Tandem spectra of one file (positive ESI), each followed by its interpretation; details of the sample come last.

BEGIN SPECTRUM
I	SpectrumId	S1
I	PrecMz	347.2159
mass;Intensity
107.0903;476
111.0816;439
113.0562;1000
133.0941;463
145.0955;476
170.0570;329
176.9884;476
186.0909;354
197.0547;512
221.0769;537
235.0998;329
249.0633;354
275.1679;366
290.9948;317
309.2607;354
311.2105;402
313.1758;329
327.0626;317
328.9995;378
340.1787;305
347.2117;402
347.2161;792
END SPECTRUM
Fragments with one fitting formula: 145.0955 C6H13N2O2+. Retention 297 s.

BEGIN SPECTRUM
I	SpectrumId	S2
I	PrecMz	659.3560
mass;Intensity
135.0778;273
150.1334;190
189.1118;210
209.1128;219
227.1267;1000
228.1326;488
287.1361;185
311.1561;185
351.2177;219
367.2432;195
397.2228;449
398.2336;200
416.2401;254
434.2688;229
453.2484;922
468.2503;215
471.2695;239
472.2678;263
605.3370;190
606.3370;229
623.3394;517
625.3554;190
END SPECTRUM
Ion formula probably C33H55O13+. A better scan would help confirm this. Retention 316 s.
Fragment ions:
- 189.1118 C9H17O4+
- 227.1267 C12H19O4+
- 287.1361 C10H23O9+
- 351.2177 C20H31O5+
- 397.2228 C21H33O7+
- 453.2484 C24H37O8+
- 605.3370 C33H49O10+ (3 H2O lost)
- 623.3394 C33H51O11+ (2 H2O lost)

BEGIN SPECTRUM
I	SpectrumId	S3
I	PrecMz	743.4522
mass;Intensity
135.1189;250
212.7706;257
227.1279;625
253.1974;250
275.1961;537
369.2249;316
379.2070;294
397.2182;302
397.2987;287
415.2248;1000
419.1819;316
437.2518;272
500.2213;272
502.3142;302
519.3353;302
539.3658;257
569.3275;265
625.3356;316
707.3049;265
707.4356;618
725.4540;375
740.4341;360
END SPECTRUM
Losses from the precursor: 2 H2O to 707.4356. Retention 351 s.

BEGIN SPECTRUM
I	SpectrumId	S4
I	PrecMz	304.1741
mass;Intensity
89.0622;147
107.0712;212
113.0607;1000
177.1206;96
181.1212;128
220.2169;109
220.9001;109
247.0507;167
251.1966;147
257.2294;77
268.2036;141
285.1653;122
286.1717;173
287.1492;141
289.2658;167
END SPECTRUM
Losses from the precursor: NH3 to 287.1492. Tentative formulas, best first: C14H26NO6+ 0.41. Retention 419 s.

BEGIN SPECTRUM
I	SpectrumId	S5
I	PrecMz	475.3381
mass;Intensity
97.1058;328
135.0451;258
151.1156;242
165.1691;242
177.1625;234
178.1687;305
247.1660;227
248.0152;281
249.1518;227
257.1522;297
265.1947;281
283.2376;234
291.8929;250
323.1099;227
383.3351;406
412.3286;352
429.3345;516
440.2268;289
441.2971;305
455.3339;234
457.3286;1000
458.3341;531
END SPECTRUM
Losses from the precursor: H2O to 457.3286, HF to 455.3339, CH2O2 to 429.3345. Retention 420 s.

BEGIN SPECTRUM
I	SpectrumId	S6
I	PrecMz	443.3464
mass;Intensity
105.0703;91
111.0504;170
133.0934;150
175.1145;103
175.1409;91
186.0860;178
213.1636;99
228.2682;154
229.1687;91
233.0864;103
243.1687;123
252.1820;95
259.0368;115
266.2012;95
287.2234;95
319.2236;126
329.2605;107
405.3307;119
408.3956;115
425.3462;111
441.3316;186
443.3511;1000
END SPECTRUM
Ion formula probably C29H47O3+. A better scan would help confirm this. Much of the strong signal is not assigned to this ion. Retention 428 s.

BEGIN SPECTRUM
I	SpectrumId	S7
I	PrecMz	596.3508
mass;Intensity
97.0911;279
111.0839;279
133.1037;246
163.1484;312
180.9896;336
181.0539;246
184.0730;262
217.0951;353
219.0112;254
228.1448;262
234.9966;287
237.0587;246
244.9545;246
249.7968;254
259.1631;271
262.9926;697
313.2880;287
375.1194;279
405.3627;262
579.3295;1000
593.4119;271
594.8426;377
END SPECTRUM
Losses from the precursor: NH3 to 579.3295. Retention 447 s.

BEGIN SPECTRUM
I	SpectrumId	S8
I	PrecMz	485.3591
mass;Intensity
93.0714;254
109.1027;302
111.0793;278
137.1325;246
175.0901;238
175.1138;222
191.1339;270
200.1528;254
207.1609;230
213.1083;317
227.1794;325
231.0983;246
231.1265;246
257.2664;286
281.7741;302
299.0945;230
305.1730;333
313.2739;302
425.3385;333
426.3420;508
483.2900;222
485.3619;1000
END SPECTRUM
Ion formula probably C31H49O4+. A better scan would help confirm this. Retention 455 s.

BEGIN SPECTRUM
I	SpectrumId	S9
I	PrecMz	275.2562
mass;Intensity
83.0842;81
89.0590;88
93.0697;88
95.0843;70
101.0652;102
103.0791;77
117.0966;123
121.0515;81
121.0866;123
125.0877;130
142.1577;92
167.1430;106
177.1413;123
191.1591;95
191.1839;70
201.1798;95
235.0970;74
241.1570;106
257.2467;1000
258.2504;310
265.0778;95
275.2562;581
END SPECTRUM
Losses from the precursor: H2O to 257.2467. Fragments with one fitting formula: 89.0590 C4H9O2+. Retention 459 s.

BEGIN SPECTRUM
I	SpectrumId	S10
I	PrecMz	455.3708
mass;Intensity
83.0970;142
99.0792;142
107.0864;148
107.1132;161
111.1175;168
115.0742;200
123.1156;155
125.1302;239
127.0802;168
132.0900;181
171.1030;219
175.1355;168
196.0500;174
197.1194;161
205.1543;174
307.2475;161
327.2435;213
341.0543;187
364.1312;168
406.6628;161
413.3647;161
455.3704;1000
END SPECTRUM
Ion formula probably C27H51O5+. This ion alone may not settle the call. Much of the strong signal is not assigned to this ion. Retention 469 s.

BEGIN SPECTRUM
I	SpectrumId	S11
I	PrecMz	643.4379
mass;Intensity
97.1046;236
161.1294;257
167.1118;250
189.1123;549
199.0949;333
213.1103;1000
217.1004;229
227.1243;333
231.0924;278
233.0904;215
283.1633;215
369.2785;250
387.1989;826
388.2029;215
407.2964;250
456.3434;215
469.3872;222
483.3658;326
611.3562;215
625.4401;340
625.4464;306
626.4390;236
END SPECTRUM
Unassigned. Retention 477 s.

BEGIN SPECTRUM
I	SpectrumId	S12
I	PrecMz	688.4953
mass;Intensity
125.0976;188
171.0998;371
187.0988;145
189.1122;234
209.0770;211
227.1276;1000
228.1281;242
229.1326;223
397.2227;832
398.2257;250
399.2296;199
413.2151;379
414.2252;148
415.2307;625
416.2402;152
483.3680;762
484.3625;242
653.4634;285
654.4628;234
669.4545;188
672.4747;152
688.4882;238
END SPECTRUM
Ion formula probably C37H70NO10+. A better scan would help confirm this. Retention 491 s.
Fragment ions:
- 125.0976 C8H13O+
- 171.0998 C9H15O3+
- 189.1122 C9H17O4+
- 227.1276 C12H19O4+
- 415.2307 C21H35O8+
- 483.3680 C28H51O6+
- 484.3625 C27H50NO6+
- 653.4634 C37H65O9+ (H2O + NH3 lost)
- 654.4628 C36H64NO9+ (CH6O lost)
- 672.4747 C36H66NO10+ (CH4 lost)

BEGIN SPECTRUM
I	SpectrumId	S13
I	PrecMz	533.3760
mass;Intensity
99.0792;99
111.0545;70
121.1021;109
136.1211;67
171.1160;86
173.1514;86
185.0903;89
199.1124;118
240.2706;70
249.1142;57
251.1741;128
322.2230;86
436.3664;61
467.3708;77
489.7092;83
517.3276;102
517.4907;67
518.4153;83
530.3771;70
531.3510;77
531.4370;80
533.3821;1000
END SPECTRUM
Fragments with one fitting formula: 121.1021 C9H13+. Retention 511 s.

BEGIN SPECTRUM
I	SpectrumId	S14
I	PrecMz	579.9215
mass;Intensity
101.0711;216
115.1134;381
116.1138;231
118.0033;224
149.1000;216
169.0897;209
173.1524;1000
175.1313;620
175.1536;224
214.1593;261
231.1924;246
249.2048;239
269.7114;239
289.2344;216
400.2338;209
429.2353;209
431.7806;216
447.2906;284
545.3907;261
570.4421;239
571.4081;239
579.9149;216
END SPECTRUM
Fragments with one fitting formula: 115.1134 C7H15O+, 101.0711 C4H9N2O+. Retention 512 s.

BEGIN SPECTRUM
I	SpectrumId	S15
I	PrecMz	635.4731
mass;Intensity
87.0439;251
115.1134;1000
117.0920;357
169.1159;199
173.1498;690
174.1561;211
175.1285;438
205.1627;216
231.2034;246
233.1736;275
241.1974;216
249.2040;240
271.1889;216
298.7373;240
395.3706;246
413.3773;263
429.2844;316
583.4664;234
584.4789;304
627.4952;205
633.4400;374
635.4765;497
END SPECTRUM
Fragments with one fitting formula: 115.1134 C7H15O+, 87.0439 C4H7O2+. Retention 531 s.

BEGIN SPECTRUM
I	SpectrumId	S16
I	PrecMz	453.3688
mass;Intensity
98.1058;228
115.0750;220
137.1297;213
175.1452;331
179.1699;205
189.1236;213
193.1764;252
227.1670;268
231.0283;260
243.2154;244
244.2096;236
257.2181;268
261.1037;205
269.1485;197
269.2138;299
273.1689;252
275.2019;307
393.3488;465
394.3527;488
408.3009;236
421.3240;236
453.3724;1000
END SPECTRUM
Ion formula probably C31H49O2+. A better scan would help confirm this. Much of the strong signal is not assigned to this ion. Retention 537 s.

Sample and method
Acquired on: maXis
Sample: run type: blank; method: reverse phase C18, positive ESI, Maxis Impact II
Dataset: Lululemon clothes study
MassIVE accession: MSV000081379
